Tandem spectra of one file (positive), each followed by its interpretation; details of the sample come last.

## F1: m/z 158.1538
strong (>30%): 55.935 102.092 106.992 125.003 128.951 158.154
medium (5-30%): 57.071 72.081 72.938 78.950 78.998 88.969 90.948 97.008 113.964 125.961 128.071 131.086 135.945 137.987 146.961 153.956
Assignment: C9H20NO+; most likely C9H19NO as [M+H]+. No structure assigned. Some main peaks are unassigned, so the spectrum may be mixed. Retention 5.7 min.

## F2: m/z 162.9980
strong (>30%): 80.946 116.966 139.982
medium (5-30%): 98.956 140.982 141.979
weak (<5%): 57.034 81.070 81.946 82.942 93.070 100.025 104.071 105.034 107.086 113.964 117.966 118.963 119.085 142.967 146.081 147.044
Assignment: Reads as inorganic or metal-containing ion. Estimated probability 0.80. Retention 5.7 min.

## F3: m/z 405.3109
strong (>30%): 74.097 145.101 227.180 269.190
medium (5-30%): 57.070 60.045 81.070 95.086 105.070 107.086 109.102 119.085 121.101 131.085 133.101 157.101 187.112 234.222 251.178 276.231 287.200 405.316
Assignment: Ion formula probably C24H41N2O3+. Estimated probability 0.53. Retention 5.8 min.
Annotated peaks: 405.316: C24H41N2O3+ precursor; 287.200: C19H27O2+; 276.231: C18H30NO+; 234.222: C16H28N+; 227.180: C17H23+; 187.112: C13H15O+; 157.101: C12H13+; 119.085: C9H11+; 109.102: C8H13+; 107.086: C8H11+; 105.070: C8H9+; 95.086: C7H11+; 81.070: C6H9+; 74.097: C4H12N+; 60.045: C2H6NO+; 57.070: C4H9+

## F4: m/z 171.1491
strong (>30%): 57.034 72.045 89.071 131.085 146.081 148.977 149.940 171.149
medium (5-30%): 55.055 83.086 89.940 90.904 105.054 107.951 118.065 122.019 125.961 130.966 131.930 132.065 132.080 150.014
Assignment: C9H19N2O+; most likely C9H18N2O as [M+H]+. No structure assigned. Retention 5.8 min.

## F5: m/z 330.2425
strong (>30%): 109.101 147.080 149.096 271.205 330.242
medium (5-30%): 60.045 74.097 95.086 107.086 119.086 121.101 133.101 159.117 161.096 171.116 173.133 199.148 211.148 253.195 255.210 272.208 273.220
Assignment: Ion formula probably C21H32NO2+. Estimated probability 0.65. Retention 5.8 min.
Annotated peaks: 330.242: C21H32NO2+ precursor; 271.205: C19H27O+ (C2H5NO lost); 253.195: C19H25+ (C2H7NO2 lost); 211.148: C16H19+; 199.148: C15H19+; 171.116: C13H15+; 161.096: C11H13O+; 149.096: C10H13O+; 147.080: C10H11O+; 119.086: C9H11+; 109.101: C8H13+; 107.086: C8H11+; 95.086: C7H11+; 74.097: C4H12N+; 60.045: C2H6NO+

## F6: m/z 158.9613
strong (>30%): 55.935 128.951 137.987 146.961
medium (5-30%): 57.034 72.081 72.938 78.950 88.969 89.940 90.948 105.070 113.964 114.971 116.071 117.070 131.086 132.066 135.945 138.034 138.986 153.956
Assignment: Reads as inorganic or metal-containing ion. Estimated probability 0.80. Retention 5.8 min.

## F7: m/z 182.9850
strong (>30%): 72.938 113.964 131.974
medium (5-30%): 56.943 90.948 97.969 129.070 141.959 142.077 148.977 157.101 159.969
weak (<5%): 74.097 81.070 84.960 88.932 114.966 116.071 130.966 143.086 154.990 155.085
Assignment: Reads as inorganic or metal-containing ion. Estimated probability 0.80. Retention 5.7 min.

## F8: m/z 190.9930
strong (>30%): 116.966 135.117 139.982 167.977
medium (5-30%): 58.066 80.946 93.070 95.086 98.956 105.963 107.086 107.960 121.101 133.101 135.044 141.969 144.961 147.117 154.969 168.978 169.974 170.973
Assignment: Reads as inorganic or metal-containing ion. This scan alone may not settle the call. Estimated probability 0.78. Retention 5.8 min.

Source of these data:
Source given for the study: environmental samples
MS platform: Q Exactive HF
Preparation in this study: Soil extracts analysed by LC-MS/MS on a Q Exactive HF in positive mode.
Method: positive mode LC-MS/MS, Q Exactive HF
Material: forest soil
Setting: forest
Study: Tuebingen Forest Soil Meta-Metabolome
